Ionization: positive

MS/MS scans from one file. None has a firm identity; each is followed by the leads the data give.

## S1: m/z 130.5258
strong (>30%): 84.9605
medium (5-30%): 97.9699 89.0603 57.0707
Likely inorganic or metal-containing ion.

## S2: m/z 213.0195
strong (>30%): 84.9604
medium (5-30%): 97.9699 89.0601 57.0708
Likely inorganic or metal-containing ion.

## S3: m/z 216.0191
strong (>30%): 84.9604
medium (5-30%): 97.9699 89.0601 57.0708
Likely inorganic or metal-containing ion.

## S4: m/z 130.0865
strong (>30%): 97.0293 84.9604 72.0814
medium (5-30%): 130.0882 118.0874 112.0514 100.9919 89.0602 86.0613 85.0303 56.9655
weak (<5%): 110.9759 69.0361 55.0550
Ion formula probably C6H12NO2+. Some main peaks are unassigned, so the spectrum may be mixed.

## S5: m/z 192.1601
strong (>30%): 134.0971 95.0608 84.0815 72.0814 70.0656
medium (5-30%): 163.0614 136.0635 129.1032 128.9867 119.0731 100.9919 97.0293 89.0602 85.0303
Ion formula probably C9H22NO3+.

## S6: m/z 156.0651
strong (>30%): 134.0971 130.0507 [C5H8NO3+ (C2H2 lost)] 110.0718 84.0816 [C5H10N+ (C2O3 lost)] 84.0450 [C4H6NO+ (C3H4O2 lost)] 70.0657 [C4H8N+ (C3H2O3 lost)]
medium (5-30%): 152.0576 140.0026 136.0654 129.1031 95.0610 86.0972 83.0611 72.0812 [C4H10N+ (C3O3 lost)]
Ion formula probably C7H10NO3+.
Chance of each structure for C7H9NO3 [M+H]+: allomethadione, C=CCN1C(=O)OC(C)C1=O: 46%; other: 54%

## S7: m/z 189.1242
strong (>30%): 134.0971 130.0507 [C5H8NO3+ (C3H9N lost)] 110.0718 84.0816 [C5H10N+] 84.0450 [C4H6NO+] 70.0657 [C4H8N+]
medium (5-30%): 167.9981 152.0576 140.0026 136.0654 95.0610 [C5H7N2+ (C3H10O3 lost)] 86.0972 [C5H12N+] 83.0611 [C4H7N2+] 72.0812 [C4H10N+]
Ion formula probably C8H17N2O3+.

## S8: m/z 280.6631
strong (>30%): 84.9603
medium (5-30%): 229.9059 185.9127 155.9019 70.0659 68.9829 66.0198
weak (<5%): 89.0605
Likely inorganic or metal-containing ion.

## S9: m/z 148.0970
strong (>30%): 130.0509 84.9605 84.0450 [C4H6NO+ (C2H8O2 lost)]
medium (5-30%): 140.0026 86.0972 [C5H12N+ (CH2O3 lost)]
weak (<5%): 121.9917 89.0604 [C4H9O2+ (C2H5NO lost)] 82.0542
Ion formula probably C6H14NO3+.

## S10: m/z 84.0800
strong (>30%): 84.0816 [C5H10N+ precursor] 70.0658 [C4H8N+ (CH2 lost)]
medium (5-30%): 72.0815 57.0708 [C4H9+ (HCN lost)]
C5H10N+; most likely C5H9N as [M+H]+. No structure assigned.
Chance of each structure for C5H9N [M+H]+: 2-ethyl-1-azabicyclo[1.1.0]butane, CCC1C2CN12: 26%; 2-methyl-2-azabicyclo[2.1.0]pentane, CN1CC2CC21: 7%; 2-methyl-2-azabicyclo[1.1.1]pentane, CN1C2CC1C2: 5%; other: 62%

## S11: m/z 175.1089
strong (>30%): 125.0719 [C6H9N2O+ (CH6O2 lost)] 70.0657 [C4H8N+]
medium (5-30%): 74.0610 [C3H8NO+] 57.0706 [C4H9+]
Ion formula probably C7H15N2O3+.

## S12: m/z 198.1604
strong (>30%): 86.0971 [C5H12N+] 84.0815 [C5H10N+]
medium (5-30%): 152.0579 133.0872 132.1027 125.0719 [C6H9N2O+ (C4H11N lost)] 102.1283 [C6H16N+ (C4H4N2O lost)] 69.0705 [C5H9+]
Ion formula probably C10H20N3O+.

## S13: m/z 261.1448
strong (>30%): 86.0971 [C5H12N+]
weak (<5%): 88.0404
Ion formula probably C11H21N2O5+.
Chance of each structure for C11H20N2O5 [M+H]+: COC(=O)C(CC(C)C)NC(=O)C(N)CC(=O)O: 6%; Leu-Glu, CC(C)CC(N)C(=O)NC(CCC(=O)O)C(=O)O: 4%; other: 90%

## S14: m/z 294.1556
strong (>30%): 132.1027 [C6H14NO2+] 86.0970 [C5H12N+]
medium (5-30%): 170.0501 88.0400 [C3H6NO2+]
[M+H]+ of C12H23NO7; a weak lead is CC(C)CC(N)C(=O)OCC(O)C(O)C(O)C(O)C=O or something close to it.
Chance of each structure for C12H23NO7 [M+H]+: CC(C)CC(N)C(=O)OCC(O)C(O)C(O)C(O)C=O: 53%; CC(C)CC(N)C(=O)OCC1OC(O)C(O)C(O)C1O: 5%; CC(C)CC(N)C(=O)OC1C(O)OC(CO)C(O)C1O: 4%; CCC(C)C(N)C(=O)OCC(O)C(O)C(O)C(O)C=O: 3%; CC(C)CC(N)C(=O)OC(C=O)C(O)C(O)C(O)CO: 3%; other: 32%

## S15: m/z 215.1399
strong (>30%): 84.0814 [C5H10N+] 70.0657 [C4H8N+]
C10H19N2O3+; most likely C10H18N2O3 as [M+H]+. No structure assigned.

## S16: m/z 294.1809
strong (>30%): 110.0719 [C5H8N3+] 86.0972 [C5H12N+] 84.0815 [C5H10N+] 72.0815 [C4H10N+] 70.0657 [C4H8N+]
medium (5-30%): 136.0750 [C8H10NO+] 129.1032 [C6H13N2O+] 120.0819 89.0603 84.0449 [C4H6NO+] 74.0608 [C3H8NO+]
C15H24N3O3+; most likely C15H23N3O3 as [M+H]+. No structure assigned.

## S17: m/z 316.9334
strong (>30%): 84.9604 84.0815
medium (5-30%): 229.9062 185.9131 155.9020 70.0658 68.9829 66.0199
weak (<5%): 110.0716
Likely inorganic or metal-containing ion.

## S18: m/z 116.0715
strong (>30%): 84.9604 84.0815 72.0813 [C4H10N+ (CO2 lost)] 70.0658 [C4H8N+ (CH2O2 lost)]
medium (5-30%): 116.0718 [C5H10NO2+ precursor] 55.0551 [C4H7+ (CH3NO2 lost)]
weak (<5%): 112.0866 87.1001 60.0468
[M+H]+ of C5H9NO2; best candidate, uncertain: Proline, O=C(O)C1CCCN1.
Chance of each structure for C5H9NO2 [M+H]+: Proline, O=C(O)C1CCCN1: 58%; 2-iminopentanoic acid, CCCC(=N)C(=O)O: 5%; other: 37%

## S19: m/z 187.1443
strong (>30%): 84.9603 72.0814 [C4H10N+] 70.0657 [C4H8N+]
medium (5-30%): 120.0817 [C8H10N+ (CH9NO2 lost)] 116.0714 [C5H10NO2+ (C4H9N lost)] 57.0708 [C4H9+] 55.0552 [C4H7+]
weak (<5%): 130.0509 112.0870 102.1283 [C6H16N+ (C3H3NO2 lost)] 69.0704
Ion formula probably C9H19N2O2+.

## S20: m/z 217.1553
strong (>30%): 72.0814 [C4H10N+]
medium (5-30%): 136.0752 [C8H10NO+ (C2H11NO2 lost)] 116.0714 [C5H10NO2+] 55.0552 [C4H7+]
weak (<5%): 130.0509 112.0870 102.1283 [C6H16N+] 69.0704
[M+H]+ of C10H20N2O3; a weak lead is Valylvaline, CC(C)C(N)C(=O)NC(C(=O)O)C(C)C or something close to it.
Chance of each structure for C10H20N2O3 [M+H]+: Valylvaline, CC(C)C(N)C(=O)NC(C(=O)O)C(C)C: 51%; 2-(2-aminopentanoylamino)-3-methylbutanoic acid, CCCC(N)C(=O)NC(C(=O)O)C(C)C: 5%; other: 44%

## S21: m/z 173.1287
strong (>30%): 86.0971 [C5H12N+ (C3H5NO2 lost)] 84.9604 84.0815 [C5H10N+ (C3H7NO2 lost)] 72.0815 [C4H10N+] 70.0657 [C4H8N+]
medium (5-30%): 133.0859 102.0557 [C4H8NO2+ (C4H9N lost)] 89.0604 84.0451 [C4H6NO+ (C4H11NO lost)] 74.0609 [C3H8NO+ (C5H9NO lost)] 57.0709
weak (<5%): 143.1186 136.0767 116.0716
C8H17N2O2+; most likely C8H16N2O2 as [M+H]+. No structure assigned.

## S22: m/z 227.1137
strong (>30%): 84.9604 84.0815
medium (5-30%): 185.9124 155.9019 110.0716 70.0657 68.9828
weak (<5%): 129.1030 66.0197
Ion formula probably C9H15N4O3+. Some main peaks are unassigned, so the spectrum may be mixed.

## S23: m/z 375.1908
strong (>30%): 86.0970 [C5H12N+] 84.0814 [C5H10N+] 72.0813 [C4H10N+] 70.0657 [C4H8N+]
medium (5-30%): 129.1031 [C6H13N2O+] 84.0451 [C4H6NO+] 57.0707 [C4H9+]
weak (<5%): 136.0764 102.1285 74.0609 [C3H8NO+] 60.0461
C15H27N4O7+; most likely C15H26N4O7 as [M+H]+. No structure assigned.
Chance of each structure for C15H26N4O7 [M+H]+: Gln-Asp-Ile, CCC(C)C(NC(=O)C(CC(=O)O)NC(=O)C(N)CCC(N)=O)C(=O)O: 7%; Asn-Glu-Ile, CCC(C)C(NC(=O)C(CCC(=O)O)NC(=O)C(N)CC(N)=O)C(=O)O: 3%; other: 90%

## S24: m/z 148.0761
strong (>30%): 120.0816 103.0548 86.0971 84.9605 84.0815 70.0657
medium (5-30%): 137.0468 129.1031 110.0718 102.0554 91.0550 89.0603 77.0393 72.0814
C9H10NO+; most likely C9H9NO as [M+H]+. No structure assigned.

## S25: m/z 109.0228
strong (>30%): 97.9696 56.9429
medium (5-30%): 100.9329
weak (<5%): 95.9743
Likely inorganic or metal-containing ion.

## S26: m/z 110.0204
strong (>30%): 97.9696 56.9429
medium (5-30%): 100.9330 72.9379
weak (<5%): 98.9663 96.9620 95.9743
Likely inorganic or metal-containing ion.

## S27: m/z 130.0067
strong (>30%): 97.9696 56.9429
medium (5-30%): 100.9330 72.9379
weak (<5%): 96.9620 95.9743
Likely inorganic or metal-containing ion.

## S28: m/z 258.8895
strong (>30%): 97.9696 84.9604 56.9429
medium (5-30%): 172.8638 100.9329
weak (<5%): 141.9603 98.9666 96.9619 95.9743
Likely inorganic or metal-containing ion.

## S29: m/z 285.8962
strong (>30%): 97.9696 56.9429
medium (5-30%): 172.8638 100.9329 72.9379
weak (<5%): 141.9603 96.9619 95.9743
Likely inorganic or metal-containing ion.
